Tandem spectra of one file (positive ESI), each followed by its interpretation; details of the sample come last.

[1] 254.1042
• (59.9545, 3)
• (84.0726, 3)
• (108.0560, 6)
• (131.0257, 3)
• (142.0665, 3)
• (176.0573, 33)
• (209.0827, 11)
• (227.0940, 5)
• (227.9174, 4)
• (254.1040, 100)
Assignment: Tentatively 2-amino-6-benzyl-3H-pteridin-4-one, Nc1nc2ncc(Cc3ccccc3)nc2c(=O)[nH]1 (C13H11N5O, [M+H]+). Confidence 0.61. Observed at 5.5 min.
Peak formulas, by exact mass: 108.0560: C5H6N3+ | 142.0665: C10H8N+ | 176.0573: C7H6N5O+ | 209.0827: C12H9N4+ | 227.0940: C12H11N4O+ | 254.1040: precursor
Possible structures for C13H11N5O [M+H]+ (probability): 2-amino-6-benzyl-3H-pteridin-4-one, Nc1nc2ncc(Cc3ccccc3)nc2c(=O)[nH]1 (0.61) | 2-amino-7-benzyl-3H-pteridin-4-one, Nc1nc2nc(Cc3ccccc3)cnc2c(=O)[nH]1 (0.04) | O=C1NC(c2ccccc2)C2Cn3ncnc3N=C12 (0.04) | other (0.31)

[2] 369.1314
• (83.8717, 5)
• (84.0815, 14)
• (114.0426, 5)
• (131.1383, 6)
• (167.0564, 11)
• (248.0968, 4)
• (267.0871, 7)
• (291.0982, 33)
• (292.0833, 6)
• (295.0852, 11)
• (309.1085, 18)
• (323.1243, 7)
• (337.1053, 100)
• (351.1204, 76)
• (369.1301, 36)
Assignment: Mass differences fit H2O to 351.1204, CH4O to 337.1053. Fragments with one fitting formula: 84.0815 C5H10N+. No formula scored well. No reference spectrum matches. Observed at 6.3 min.

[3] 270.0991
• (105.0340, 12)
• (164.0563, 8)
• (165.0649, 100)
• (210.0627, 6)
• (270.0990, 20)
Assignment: No formula scored well. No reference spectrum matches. Observed at 5.4 min.

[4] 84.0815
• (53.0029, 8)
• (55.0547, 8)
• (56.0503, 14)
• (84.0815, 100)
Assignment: Ion formula probably C5H10N+. Confidence 0.88. Observed at 8.4 min.
Peak formulas, by exact mass: 55.0547: C4H7+ | 56.0503: C3H6N+ | 84.0815: precursor
Possible structures for C5H9N [M+H]+ (probability): 2-methyl-1-azabicyclo[1.1.1]pentane, CC1C2CN1C2 (0.11) | 1,2,3,6-Tetrahydropyridine, C1=CCNCC1 (0.07) | 2-Methylbutyronitrile, CCC(C)C#N (0.05) | other (0.77)

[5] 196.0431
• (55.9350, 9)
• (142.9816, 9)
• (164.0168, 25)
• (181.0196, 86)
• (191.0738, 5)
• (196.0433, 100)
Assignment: Ion C9H10NO2S+, likely [M+H]+ of C9H9NO2S; structure open. Confidence 0.90. Observed at 7.6 min.
Peak formulas, by exact mass: 164.0168: C8H6NOS+ | 181.0196: C8H7NO2S+• | 196.0433: precursor
Possible structures for C9H9NO2S [M+H]+ (probability): COc1nc2ccc(C)c(O)c2s1 (in silico) (0.09) | COc1ccc2nc(C)sc2c1O (in silico) (0.05) | COc1cc2nc(C)sc2cc1O (in silico) (0.05) | other (0.81)

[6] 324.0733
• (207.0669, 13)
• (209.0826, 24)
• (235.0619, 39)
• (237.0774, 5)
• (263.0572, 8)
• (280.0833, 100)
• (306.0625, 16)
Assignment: Ion C15H10N5O4+, likely [M+H]+ of C15H9N5O4; structure open. Confidence 0.87. Observed at 4.8 min.
Peak formulas, by exact mass: 207.0669: C12H7N4+ | 209.0826: C12H9N4+ | 235.0619: C13H7N4O+ | 237.0774: C13H9N4O+ | 280.0833: C14H10N5O2+ | 306.0625: C15H8N5O3+

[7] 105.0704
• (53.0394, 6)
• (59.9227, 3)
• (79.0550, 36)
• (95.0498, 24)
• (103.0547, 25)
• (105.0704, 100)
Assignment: Composition C8H9+; not identified further. Observed at 11.1 min.

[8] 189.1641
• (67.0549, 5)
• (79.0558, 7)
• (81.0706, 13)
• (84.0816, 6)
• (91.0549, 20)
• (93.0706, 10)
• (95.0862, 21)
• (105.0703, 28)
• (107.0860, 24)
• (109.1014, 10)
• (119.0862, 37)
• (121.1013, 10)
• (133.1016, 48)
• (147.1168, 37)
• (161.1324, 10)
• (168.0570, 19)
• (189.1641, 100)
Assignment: Mass differences fit C2H4 to 161.1324, C3H6 to 147.1168, C4H8 to 133.1016, C5H8 to 121.1013. Fragments with one fitting formula: 133.1016 C10H13+, 121.1013 C9H13+, 119.0862 C9H11+, 109.1014 C8H13+, 107.0860 C8H11+, 105.0703 C8H9+, 95.0862 C7H11+, 93.0706 C7H9+, 91.0549 C7H7+, 81.0706 C6H9+, 67.0549 C5H7+. No formula scored well. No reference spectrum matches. Observed at 10.1 min.

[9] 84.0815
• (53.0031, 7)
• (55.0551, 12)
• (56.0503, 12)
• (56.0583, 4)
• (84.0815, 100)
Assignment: Ion formula probably C5H10N+. Confidence 0.88. Observed at 6.5 min.
Peak formulas, by exact mass: 55.0551: C4H7+ | 56.0503: C3H6N+ | 84.0815: precursor
Possible structures for C5H9N [M+H]+ (probability): 2-methyl-1-azabicyclo[1.1.1]pentane, CC1C2CN1C2 (0.11) | 1,2,3,6-Tetrahydropyridine, C1=CCNCC1 (0.07) | 2-Methylbutyronitrile, CCC(C)C#N (0.05) | other (0.77)

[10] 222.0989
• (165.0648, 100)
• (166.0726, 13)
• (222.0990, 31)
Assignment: Tentatively Isosepiapterin, CCC(=O)C1=Nc2c([nH]c(N)nc2=O)NC1 (C9H11N5O2, [M+H]+). Likely class: Pteridines and derivatives. Confidence 0.54. Observed at 3.3 min.
Peak formulas, by exact mass: 165.0648: C6H7N5O+• | 166.0726: C6H8N5O+ | 222.0990: precursor
Possible structures (probability): Isosepiapterin, CCC(=O)C1=Nc2c([nH]c(N)nc2=O)NC1 as [M+H]+ (0.54) | Dihydrobiopterin, CC(O)C(O)C1=Nc2c([nH]c(N)nc2=O)NC1 as [M+H-H2O]+ (0.03) | other (0.43)

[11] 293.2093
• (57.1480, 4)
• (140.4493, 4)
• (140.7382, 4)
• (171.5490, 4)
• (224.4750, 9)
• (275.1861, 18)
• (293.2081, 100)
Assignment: Composition C16H30NaO3+; not identified further. Another ion of the same compound would help confirm this. Observed at 11.1 min.

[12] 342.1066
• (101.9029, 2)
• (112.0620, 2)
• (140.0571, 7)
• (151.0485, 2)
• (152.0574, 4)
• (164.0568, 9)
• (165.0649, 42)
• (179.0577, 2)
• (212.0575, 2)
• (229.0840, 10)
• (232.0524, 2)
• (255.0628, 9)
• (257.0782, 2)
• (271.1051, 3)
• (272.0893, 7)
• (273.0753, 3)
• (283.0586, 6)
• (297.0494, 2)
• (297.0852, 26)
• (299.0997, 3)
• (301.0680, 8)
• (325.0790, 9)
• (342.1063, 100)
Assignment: Mass differences fit CH3NO to 297.0852. Fragments with one fitting formula: 164.0568 C6H6N5O+. Ranked ion formulas (unconfirmed): C13H20N5O2S2+, score 0.46. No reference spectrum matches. Observed at 3.8 min.

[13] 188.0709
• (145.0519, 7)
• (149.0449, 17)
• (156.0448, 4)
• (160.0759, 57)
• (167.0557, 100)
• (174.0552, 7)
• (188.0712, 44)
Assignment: Likely siloxane background ion. Confidence 0.95. Observed at 7.7 min.

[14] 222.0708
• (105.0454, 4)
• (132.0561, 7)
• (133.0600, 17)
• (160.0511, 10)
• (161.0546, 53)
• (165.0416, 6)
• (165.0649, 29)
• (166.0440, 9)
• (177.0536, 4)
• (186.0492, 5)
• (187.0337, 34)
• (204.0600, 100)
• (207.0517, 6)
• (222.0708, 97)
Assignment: Composition C9H9N4O3+; not identified further. What was isolated is the M+1 isotope of that ion. Observed at 3.8 min.

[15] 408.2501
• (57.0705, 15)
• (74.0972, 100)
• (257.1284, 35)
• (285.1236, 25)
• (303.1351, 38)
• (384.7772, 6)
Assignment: Fragments with one fitting formula: 74.0972 C4H12N+, 57.0705 C4H9+. No formula scored well. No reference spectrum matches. Observed at 6.8 min.

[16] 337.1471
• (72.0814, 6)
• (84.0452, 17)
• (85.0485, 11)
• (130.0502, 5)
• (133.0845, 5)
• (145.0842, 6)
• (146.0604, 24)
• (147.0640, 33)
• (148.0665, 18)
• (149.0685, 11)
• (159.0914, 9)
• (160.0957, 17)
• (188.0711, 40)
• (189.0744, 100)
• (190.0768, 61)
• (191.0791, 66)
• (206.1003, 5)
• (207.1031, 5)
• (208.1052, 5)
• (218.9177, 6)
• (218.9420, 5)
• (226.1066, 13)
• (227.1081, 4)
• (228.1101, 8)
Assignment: Fragments with one fitting formula: 130.0502 C5H8NO3+, 84.0452 C4H6NO+, 72.0814 C4H10N+. No formula scored well. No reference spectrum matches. Observed at 4.2 min.

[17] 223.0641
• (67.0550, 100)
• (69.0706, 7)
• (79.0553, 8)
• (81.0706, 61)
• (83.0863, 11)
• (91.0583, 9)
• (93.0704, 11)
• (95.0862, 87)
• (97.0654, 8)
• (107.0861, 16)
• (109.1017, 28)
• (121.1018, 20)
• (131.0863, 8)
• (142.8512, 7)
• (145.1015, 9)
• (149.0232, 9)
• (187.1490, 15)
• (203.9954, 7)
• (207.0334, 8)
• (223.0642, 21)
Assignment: Fragments with one fitting formula: 131.0863 C10H11+, 107.0861 C8H11+, 97.0654 C6H9O+, 95.0862 C7H11+, 93.0704 C7H9+, 81.0706 C6H9+, 69.0706 C5H9+, 67.0550 C5H7+. No formula scored well. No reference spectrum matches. Observed at 10.4 min.

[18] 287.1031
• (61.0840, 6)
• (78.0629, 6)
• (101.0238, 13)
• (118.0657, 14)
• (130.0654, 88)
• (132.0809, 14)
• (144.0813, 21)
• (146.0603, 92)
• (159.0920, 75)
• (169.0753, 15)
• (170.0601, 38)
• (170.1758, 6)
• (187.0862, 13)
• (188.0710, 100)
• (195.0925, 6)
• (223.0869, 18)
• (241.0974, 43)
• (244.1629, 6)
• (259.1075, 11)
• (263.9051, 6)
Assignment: Likely 2-(3-carboxypropanoylamino)-3-indol-3-ylpropanoic acid, O=C(O)CCC(=O)NC(Cc1c[nH]c2ccccc12)C(=O)O (C15H16N2O5, [M+H-H2O]+). Likely class: Carboxylic acids and derivatives. Confidence 0.83. Observed at 5.8 min.
Peak formulas, by exact mass: 101.0238: C4H5O3+ (*C(=O)CCC(=O)O) | 118.0657: C8H8N+ (*c1c[nH]c2ccccc12) | 130.0654: C9H8N+ indolylmethyl (quinolinium) | 132.0809: C9H10N+ (*Cc1c[nH]c2ccccc12) | 144.0813: C10H10N+ | 146.0603: C9H8NO+ | 159.0920: C10H11N2+ tryptophan immonium | 170.0601: C11H8NO+ | 188.0710: C11H10NO2+ (*C(Cc1c[nH]c2ccccc12)C(=O)O) | 195.0925: C13H11N2+ | 223.0869: C14H11N2O+ | 241.0974: C14H13N2O2+
Possible structures for C15H16N2O5 [M+H-H2O]+ (probability): 2-(3-carboxypropanoylamino)-3-indol-3-ylpropanoic acid, O=C(O)CCC(=O)NC(Cc1c[nH]c2ccccc12)C(=O)O (0.83) | other (0.17)

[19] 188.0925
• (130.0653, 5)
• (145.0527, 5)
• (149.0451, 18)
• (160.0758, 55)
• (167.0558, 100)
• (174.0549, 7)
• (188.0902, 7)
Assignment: Likely siloxane background ion. Confidence 0.95. Observed at 7.7 min.

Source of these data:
Sample origin: Synechococcus elongatus
Instrument: Q Exactive HF
Treatment: CutA protein flow injection
Genotype: wild type
Extract: 20% methanol
Project: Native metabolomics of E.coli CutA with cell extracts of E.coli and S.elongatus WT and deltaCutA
Keywords: CutA, native metabolomics
MassIVE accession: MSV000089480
